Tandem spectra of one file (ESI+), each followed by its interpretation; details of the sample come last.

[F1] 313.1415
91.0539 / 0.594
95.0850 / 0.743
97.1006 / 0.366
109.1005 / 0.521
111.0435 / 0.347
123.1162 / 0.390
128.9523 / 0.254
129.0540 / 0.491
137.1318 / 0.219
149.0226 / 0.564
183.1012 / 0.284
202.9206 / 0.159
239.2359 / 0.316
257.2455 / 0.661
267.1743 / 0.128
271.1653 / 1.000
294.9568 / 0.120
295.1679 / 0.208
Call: Tentative composition C19H21O4+. The call may need more than this one scan. Retention 713 s.
Peak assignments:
  183.1012: C10H15O3+
  149.0226: C8H5O3+
  129.0540: C6H9O3+
  123.1162: C9H15+
  111.0435: C6H7O2+
  109.1005: C8H13+
  97.1006: C7H13+
  95.0850: C7H11+
  91.0539: C7H7+

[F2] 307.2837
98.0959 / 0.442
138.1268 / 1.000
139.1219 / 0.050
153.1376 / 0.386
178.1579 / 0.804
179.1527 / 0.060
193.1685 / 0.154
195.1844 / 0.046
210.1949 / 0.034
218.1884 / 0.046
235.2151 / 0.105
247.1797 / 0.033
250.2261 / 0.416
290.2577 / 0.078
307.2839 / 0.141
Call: [M+H]+ of C18H34N4; a weak lead is CCC1CC(=NN=C2CC(C)(C)NC(C)(C)C2)CC(C)(C)N1 or something close to it. Retention 714 s.
Ranked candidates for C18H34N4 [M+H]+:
  CC1(C)CC(=NN=C2CC(C)(C)NC(C)(C)C2)CC(C)(C)N1, p=0.22
  CCC1CC(=NN=C2CC(C)(C)NC(C)(C)C2)CC(C)(C)N1, p=0.09
  none of these, p=0.69
Peak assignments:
  307.2839: C18H35N4+ precursor
  290.2577: C18H32N3+
  250.2261: C15H28N3+
  235.2151: C15H27N2+
  218.1884: C15H24N+
  195.1844: C12H23N2+
  193.1685: C12H21N2+
  179.1527: C11H19N2+
  178.1579: C12H20N+
  153.1376: C9H17N2+
  139.1219: C8H15N2+
  138.1268: C9H16N+
  98.0959: C6H12N+

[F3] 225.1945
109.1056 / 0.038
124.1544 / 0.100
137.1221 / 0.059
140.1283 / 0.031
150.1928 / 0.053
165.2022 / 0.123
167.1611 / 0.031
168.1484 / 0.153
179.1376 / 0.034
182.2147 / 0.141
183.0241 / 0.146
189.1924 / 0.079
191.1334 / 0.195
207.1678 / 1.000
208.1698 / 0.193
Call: Composition C13H25N2O+; not identified further. A better scan would help confirm this. Some main peaks are unassigned, so the spectrum may be mixed. Retention 648 s.

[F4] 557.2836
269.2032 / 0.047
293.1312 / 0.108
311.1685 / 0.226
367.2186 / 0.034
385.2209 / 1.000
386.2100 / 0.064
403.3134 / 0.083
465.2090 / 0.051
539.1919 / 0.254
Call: Tentative composition C28H46O9P+. A better scan would help confirm this. Retention 721 s.

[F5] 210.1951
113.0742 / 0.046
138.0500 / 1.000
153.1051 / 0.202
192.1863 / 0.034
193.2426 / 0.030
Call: Composition C12H24N3+; not identified further. A better scan would help confirm this. Some main peaks are unassigned, so the spectrum may be mixed. Retention 627 s.

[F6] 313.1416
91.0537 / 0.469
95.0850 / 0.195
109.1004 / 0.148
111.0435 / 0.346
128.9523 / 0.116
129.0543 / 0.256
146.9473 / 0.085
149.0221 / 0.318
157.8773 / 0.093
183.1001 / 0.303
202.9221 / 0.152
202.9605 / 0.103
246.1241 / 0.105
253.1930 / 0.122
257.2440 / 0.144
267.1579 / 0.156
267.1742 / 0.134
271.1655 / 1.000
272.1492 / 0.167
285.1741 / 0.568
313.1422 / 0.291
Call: Tentative composition C19H21O4+. The call may need more than this one scan. Retention 640 s.

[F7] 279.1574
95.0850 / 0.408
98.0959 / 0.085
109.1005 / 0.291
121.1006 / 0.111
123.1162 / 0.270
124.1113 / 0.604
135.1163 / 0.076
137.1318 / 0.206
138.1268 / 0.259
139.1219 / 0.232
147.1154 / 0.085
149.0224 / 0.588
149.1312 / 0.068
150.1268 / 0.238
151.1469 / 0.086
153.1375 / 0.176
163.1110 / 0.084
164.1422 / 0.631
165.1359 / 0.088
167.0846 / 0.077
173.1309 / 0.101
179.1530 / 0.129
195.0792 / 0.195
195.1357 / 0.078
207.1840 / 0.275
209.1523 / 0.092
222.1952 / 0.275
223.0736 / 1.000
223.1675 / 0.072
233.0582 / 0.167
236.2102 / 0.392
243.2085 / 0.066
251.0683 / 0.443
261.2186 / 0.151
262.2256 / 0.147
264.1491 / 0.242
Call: By mass alone: 173.1309 C13H17+, 163.1110 C11H15O+, 153.1375 C9H17N2+, 151.1469 C11H19+, 150.1268 C10H16N+, 149.1312 C11H17+, 147.1154 C11H15+, 139.1219 C8H15N2+, 138.1268 C9H16N+, 137.1318 C10H17+, 135.1163 C10H15+, 124.1113 C8H14N+, 123.1162 C9H15+, 121.1006 C9H13+, 109.1005 C8H13+, 98.0959 C6H12N+, 95.0850 C7H11+. Retention 617 s.

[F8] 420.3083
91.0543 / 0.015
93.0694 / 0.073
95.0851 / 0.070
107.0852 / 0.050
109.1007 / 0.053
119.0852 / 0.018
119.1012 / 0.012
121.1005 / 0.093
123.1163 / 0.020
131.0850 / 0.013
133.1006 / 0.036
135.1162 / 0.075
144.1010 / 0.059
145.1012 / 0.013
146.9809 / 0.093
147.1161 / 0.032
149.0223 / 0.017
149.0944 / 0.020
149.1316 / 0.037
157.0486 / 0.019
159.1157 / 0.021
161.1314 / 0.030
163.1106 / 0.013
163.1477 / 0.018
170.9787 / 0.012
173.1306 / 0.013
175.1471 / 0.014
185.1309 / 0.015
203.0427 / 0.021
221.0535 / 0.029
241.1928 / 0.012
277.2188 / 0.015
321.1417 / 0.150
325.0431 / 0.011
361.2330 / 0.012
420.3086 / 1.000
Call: Tentative composition C25H42NO4+. The call may need more than this one scan. Retention 669 s.
Peak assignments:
  420.3086: C25H42NO4+ precursor
  241.1928: C18H25+
  185.1309: C14H17+
  175.1471: C13H19+
  173.1306: C13H17+
  163.1477: C12H19+
  163.1106: C11H15O+
  161.1314: C12H17+
  159.1157: C12H15+
  157.0486: C7H9O4+
  149.1316: C11H17+
  149.0944: C10H13O+
  149.0223: C8H5O3+
  147.1161: C11H15+
  145.1012: C11H13+
  135.1162: C10H15+
  133.1006: C10H13+
  131.0850: C10H11+
  123.1163: C9H15+
  121.1005: C9H13+
  119.0852: C9H11+
  109.1007: C8H13+
  107.0852: C8H11+
  95.0851: C7H11+
  93.0694: C7H9+
  91.0543: C7H7+

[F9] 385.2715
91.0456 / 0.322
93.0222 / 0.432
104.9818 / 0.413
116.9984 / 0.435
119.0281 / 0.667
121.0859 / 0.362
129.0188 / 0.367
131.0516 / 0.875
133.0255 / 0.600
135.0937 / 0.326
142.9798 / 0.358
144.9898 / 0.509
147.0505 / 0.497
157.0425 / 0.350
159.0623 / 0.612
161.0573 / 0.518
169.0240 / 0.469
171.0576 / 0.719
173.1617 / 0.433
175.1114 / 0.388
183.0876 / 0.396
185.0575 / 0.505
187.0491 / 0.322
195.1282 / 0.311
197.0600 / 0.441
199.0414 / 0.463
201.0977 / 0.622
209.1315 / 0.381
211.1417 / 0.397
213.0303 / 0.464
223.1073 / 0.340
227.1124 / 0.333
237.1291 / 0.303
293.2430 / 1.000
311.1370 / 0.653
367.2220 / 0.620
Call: Composition C25H37O3+; not identified further. A better scan would help confirm this. Some main peaks are unassigned, so the spectrum may be mixed. Retention 718 s.

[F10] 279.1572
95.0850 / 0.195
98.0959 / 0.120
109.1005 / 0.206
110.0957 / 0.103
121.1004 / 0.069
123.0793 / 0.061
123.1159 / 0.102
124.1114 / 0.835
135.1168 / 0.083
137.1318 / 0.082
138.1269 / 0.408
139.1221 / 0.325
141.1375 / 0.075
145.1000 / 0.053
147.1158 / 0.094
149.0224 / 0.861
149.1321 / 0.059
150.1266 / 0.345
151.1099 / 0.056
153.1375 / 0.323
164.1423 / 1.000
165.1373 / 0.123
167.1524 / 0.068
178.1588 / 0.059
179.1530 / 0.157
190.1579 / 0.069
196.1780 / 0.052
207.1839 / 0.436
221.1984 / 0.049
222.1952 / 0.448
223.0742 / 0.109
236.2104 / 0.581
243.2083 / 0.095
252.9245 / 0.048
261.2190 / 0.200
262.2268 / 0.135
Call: Tentative composition C16H23O4+. Retention 683 s.

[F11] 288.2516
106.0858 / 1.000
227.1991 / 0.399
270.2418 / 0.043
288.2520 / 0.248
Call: Likely Lauryl diethanolamide, CCCCCCCCCCCC(=O)N(CCO)CCO or a close isomer (C16H33NO3, [M+H]+). Retention 644 s.
Ranked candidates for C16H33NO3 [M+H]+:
  Lauryl diethanolamide, CCCCCCCCCCCC(=O)N(CCO)CCO, p=0.43
  none of these, p=0.57
Peak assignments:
  288.2520: C16H34NO3+ precursor
  270.2418: C16H32NO2+
  227.1991: C14H27O2+
  106.0858: C4H12NO2+

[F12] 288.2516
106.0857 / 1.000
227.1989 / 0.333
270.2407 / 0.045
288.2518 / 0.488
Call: Likely Lauryl diethanolamide, CCCCCCCCCCCC(=O)N(CCO)CCO or a close isomer (C16H33NO3, [M+H]+). Retention 711 s.
Ranked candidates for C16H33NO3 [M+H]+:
  Lauryl diethanolamide, CCCCCCCCCCCC(=O)N(CCO)CCO, p=0.43
  none of these, p=0.57
Peak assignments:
  288.2518: C16H34NO3+ precursor
  270.2407: C16H32NO2+
  227.1989: C14H27O2+
  106.0857: C4H12NO2+

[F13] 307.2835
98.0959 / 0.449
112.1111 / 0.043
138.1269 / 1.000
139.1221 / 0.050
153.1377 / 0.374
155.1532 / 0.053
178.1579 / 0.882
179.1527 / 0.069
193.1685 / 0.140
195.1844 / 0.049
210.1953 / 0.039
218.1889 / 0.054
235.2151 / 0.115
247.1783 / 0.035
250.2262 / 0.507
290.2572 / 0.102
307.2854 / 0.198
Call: [M+H]+ of C18H34N4; a weak lead is CCC1CC(=NN=C2CC(C)(C)NC(C)(C)C2)CC(C)(C)N1 or something close to it. Retention 629 s.
Ranked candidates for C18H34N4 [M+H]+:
  CC1(C)CC(=NN=C2CC(C)(C)NC(C)(C)C2)CC(C)(C)N1, p=0.22
  CCC1CC(=NN=C2CC(C)(C)NC(C)(C)C2)CC(C)(C)N1, p=0.09
  none of these, p=0.69
Peak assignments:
  307.2854: C18H35N4+ precursor
  290.2572: C18H32N3+
  250.2262: C15H28N3+
  235.2151: C15H27N2+
  218.1889: C15H24N+
  195.1844: C12H23N2+
  193.1685: C12H21N2+
  179.1527: C11H19N2+
  178.1579: C12H20N+
  155.1532: C9H19N2+
  153.1377: C9H17N2+
  139.1221: C8H15N2+
  138.1269: C9H16N+
  112.1111: C7H14N+
  98.0959: C6H12N+

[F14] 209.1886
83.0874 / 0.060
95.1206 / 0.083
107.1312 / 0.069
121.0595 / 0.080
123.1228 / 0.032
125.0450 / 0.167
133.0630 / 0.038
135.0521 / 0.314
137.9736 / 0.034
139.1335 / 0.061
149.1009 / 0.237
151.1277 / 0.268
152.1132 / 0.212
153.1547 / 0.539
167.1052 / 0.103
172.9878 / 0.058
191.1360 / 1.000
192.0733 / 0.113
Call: Composition C14H25O+; not identified further. A better scan would help confirm this. Some main peaks are unassigned, so the spectrum may be mixed. Retention 629 s.

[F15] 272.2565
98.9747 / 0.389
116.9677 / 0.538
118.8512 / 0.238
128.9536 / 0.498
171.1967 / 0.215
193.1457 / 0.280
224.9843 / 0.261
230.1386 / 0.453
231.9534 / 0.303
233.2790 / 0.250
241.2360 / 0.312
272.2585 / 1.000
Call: Composition C16H34NO2+; not identified further. Retention 632 s.

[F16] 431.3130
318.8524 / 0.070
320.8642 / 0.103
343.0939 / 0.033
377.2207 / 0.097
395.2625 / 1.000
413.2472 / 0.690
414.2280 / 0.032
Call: Composition C27H43O4+; not identified further. A better scan would help confirm this. Some main peaks are unassigned, so the spectrum may be mixed. Retention 669 s.

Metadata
Source: Mus musculus
Sample metadata: method: LC-MS/MS lipidomics, HSS T3 column, Velos Orbitrap, positive mode; material: lung; strain: C57BL/6J
Dataset: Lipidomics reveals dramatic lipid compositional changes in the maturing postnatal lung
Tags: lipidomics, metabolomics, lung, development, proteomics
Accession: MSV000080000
